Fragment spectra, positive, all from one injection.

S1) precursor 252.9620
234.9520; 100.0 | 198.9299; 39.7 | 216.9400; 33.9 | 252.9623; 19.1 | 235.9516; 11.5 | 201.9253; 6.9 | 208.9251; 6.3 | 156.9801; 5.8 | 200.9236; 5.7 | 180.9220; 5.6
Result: Likely inorganic or metal-containing ion. Estimated probability 0.80. RT 0.9 min.

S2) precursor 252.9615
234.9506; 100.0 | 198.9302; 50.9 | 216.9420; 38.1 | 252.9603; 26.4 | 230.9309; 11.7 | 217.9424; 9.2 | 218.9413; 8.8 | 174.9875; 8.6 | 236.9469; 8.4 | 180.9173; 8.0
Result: Likely inorganic or metal-containing ion. Estimated probability 0.80. RT 1.2 min.

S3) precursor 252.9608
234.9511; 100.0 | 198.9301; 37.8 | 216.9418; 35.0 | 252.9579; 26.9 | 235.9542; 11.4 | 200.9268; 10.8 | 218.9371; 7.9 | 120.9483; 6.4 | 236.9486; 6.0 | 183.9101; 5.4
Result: Likely inorganic or metal-containing ion. Estimated probability 0.80. RT 1.3 min.

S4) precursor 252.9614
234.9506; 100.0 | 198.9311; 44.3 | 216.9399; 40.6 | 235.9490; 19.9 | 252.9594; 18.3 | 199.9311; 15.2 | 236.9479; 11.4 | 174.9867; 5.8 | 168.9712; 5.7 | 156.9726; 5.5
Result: Likely inorganic or metal-containing ion. Estimated probability 0.80. RT 1.4 min.

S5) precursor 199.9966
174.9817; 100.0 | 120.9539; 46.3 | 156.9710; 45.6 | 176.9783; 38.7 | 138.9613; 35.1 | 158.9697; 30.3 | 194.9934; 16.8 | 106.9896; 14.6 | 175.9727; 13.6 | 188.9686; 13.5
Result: Likely inorganic or metal-containing ion. Estimated probability 0.65. RT 1.4 min.

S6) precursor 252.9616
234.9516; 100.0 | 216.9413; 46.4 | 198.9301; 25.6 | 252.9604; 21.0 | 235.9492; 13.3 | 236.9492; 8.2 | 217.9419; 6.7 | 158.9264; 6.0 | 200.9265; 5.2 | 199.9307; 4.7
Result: Likely inorganic or metal-containing ion. Estimated probability 0.80. RT 1.4 min.

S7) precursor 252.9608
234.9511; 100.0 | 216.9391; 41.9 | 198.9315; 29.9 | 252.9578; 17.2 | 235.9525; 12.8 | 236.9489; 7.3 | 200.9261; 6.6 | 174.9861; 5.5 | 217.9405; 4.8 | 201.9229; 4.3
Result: Likely inorganic or metal-containing ion. Estimated probability 0.80. RT 1.5 min.

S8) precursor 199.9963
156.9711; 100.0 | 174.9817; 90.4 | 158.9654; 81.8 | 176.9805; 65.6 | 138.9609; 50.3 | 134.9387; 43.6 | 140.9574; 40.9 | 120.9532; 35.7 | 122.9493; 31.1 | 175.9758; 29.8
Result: Likely inorganic or metal-containing ion. Estimated probability 0.65. RT 1.5 min.

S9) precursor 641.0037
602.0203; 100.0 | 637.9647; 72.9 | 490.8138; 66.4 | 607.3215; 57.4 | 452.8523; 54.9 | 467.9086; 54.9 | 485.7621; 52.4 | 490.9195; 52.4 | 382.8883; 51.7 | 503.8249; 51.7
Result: Likely inorganic or metal-containing ion. Estimated probability 0.65. RT 1.5 min.

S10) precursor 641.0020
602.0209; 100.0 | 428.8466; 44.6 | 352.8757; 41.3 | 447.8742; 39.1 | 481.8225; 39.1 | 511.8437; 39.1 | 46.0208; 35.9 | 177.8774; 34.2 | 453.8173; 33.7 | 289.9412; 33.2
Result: Likely inorganic or metal-containing ion. Estimated probability 0.65. RT 1.7 min.

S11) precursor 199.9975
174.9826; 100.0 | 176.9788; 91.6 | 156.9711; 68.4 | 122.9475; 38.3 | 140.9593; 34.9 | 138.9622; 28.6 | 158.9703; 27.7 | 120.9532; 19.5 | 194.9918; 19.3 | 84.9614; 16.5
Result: Likely inorganic or metal-containing ion. Estimated probability 0.65. RT 1.8 min.

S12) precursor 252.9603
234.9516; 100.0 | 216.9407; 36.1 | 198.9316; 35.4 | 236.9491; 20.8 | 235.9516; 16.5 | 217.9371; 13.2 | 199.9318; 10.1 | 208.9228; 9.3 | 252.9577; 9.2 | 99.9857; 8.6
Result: Likely inorganic or metal-containing ion. Estimated probability 0.80. RT 2.0 min.

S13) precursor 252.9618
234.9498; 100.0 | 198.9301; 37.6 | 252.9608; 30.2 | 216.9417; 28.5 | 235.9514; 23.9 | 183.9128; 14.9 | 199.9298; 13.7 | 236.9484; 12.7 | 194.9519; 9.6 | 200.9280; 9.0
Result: Likely inorganic or metal-containing ion. Estimated probability 0.65. RT 2.5 min.

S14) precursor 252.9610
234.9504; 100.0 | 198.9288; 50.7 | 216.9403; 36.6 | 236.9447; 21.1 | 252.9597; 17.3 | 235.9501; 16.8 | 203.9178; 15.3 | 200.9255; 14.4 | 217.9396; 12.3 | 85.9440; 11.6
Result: Likely inorganic or metal-containing ion. A better scan would help confirm this. Estimated probability 0.78. RT 2.8 min.

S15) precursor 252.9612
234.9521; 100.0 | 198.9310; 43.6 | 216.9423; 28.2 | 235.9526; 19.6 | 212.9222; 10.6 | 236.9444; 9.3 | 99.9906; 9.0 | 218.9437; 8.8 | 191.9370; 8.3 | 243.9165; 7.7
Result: Likely inorganic or metal-containing ion. Estimated probability 0.65. RT 2.8 min.

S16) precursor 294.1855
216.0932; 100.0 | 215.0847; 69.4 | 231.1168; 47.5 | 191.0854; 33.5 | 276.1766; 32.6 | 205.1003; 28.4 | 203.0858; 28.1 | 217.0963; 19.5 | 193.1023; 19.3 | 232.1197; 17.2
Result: Ion formula C20H24NO+; adduct and structure open. A better scan would help confirm this. RT 3.9 min.

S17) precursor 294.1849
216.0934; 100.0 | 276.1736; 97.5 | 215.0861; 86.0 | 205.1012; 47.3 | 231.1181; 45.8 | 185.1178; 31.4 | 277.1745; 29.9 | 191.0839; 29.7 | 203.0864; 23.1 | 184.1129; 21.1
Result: Ion formula C20H24NO+; adduct and structure open. A better scan would help confirm this. RT 4.3 min.

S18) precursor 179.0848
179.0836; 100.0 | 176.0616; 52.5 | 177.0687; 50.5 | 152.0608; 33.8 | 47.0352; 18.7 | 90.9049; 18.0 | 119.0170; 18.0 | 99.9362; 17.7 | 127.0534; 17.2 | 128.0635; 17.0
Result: Ion formula probably C14H11+. A better scan would help confirm this. RT 4.5 min.

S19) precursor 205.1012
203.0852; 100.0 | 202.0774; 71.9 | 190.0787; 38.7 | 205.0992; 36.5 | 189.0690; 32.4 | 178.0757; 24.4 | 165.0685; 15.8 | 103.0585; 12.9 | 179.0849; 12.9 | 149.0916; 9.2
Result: Ion formula probably C16H13+. A better scan would help confirm this. RT 4.6 min.

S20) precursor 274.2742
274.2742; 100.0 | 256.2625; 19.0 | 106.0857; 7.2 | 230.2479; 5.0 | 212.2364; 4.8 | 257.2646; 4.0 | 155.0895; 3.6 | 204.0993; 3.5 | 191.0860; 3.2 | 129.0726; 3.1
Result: Ion formula C16H36NO2+; adduct and structure open. RT 5.3 min.

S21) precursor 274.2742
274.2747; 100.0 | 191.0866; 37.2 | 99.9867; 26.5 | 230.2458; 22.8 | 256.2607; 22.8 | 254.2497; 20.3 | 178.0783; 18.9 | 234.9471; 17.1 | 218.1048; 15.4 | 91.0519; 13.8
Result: Ion formula probably C16H36NO2+. Much of the strong signal is not assigned to this ion. RT 5.4 min.

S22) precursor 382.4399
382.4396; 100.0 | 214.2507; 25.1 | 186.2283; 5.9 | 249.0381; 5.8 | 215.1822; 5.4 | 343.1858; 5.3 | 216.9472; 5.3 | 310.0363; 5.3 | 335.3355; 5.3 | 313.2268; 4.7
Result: Ion formula probably C26H56N+. A better scan would help confirm this. RT 8.3 min.

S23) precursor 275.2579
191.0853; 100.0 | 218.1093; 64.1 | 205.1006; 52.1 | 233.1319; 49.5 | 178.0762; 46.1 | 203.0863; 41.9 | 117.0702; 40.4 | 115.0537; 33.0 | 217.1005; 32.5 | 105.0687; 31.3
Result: No confident match or formula. RT 8.4 min.

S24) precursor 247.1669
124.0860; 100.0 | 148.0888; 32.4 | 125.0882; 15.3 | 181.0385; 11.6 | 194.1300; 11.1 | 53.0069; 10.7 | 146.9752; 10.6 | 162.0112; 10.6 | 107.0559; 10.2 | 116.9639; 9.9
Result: Ion formula probably C12H19N6+. Much of the strong signal is not assigned to this ion. RT 8.6 min.

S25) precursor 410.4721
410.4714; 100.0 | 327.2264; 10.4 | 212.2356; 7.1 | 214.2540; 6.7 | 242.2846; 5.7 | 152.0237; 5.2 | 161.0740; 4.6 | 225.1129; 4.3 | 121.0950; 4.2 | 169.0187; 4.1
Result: Ion formula probably C28H60N+. RT 8.7 min.

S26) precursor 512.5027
256.2640; 100.0 (C16H34NO+) | 512.5001; 90.3 (C32H66NO3+ (precursor)) | 283.2617; 73.7 (C18H35O2+) | 257.2688; 30.7 | 284.2690; 30.1 | 311.2905; 15.1 | 162.9033; 12.4 | 88.0736; 11.8 | 312.2930; 10.2 | 327.2234; 10.2
Result: Ion formula probably C32H66NO3+. Estimated probability 0.84. RT 9.1 min.

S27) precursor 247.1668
124.0862; 100.0 (C6H10N3+) | 148.0878; 38.4 | 163.1113; 8.3 | 203.1371; 8.3 | 91.0528; 8.2 | 127.0937; 8.1 | 194.9397; 7.7 | 204.1612; 7.6 | 205.1338; 7.6 | 229.2394; 7.5
Result: Ion formula C12H19N6+; adduct and structure open. A better scan would help confirm this. Estimated probability 0.90. RT 9.1 min.

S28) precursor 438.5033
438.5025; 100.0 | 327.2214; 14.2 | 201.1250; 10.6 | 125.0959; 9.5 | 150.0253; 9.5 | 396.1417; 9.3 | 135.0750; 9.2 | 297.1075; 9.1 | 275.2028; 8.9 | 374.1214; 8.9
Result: Ion formula probably C30H64N+. A better scan would help confirm this. RT 9.3 min.

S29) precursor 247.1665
124.0863; 100.0 (C6H10N3+) | 148.0874; 72.9 (C8H10N3+ loss of C4H9N3) | 125.0874; 22.3 | 107.0603; 17.7 (C6H7N2+) | 189.1108; 12.4 | 119.0582; 11.4 | 165.1162; 11.0 | 111.0021; 9.3 | 206.1434; 8.7 | 95.0820; 8.5
Result: Ion formula probably C12H19N6+. A better scan would help confirm this. Estimated probability 0.89. RT 9.6 min.

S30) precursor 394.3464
394.3467; 100.0 (C28H44N+ (precursor)) | 134.0962; 23.0 (C9H12N+) | 322.2539; 4.4 (C23H32N+ (*C(C)(C)c1ccc(Nc2ccc(C(C)(C)CC(C)(C)C)cc2)cc1)) | 323.2586; 4.3 (C23H33N+•) | 135.1011; 2.3 | 324.2638; 1.8 | 133.0855; 0.6 | 94.0629; 0.5 | 203.0465; 0.5 | 210.1251; 0.5
Result: [M+H]+ of C28H43N, probably DODPA, CC(C)(C)CC(C)(C)c1ccc(Nc2ccc(C(C)(C)CC(C)(C)C)cc2)cc1. Estimated probability 0.71. RT 9.8 min.
Ranked candidates for C28H43N [M+H]+: DODPA, CC(C)(C)CC(C)(C)c1ccc(Nc2ccc(C(C)(C)CC(C)(C)C)cc2)cc1, p=0.71; CCCCCC(C)(C)c1ccc(Nc2ccc(C(C)(C)CCCCC)cc2)cc1, p=0.12; CCC(C)(C)C(C)(C)c1ccc(Nc2ccc(C(C)(C)C(C)(C)CC)cc2)cc1, p=0.04; something else, p=0.13

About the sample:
Instrument: maXis
Method: C18 reverse phase, positive ESI LC-MS/MS
Run type: blank
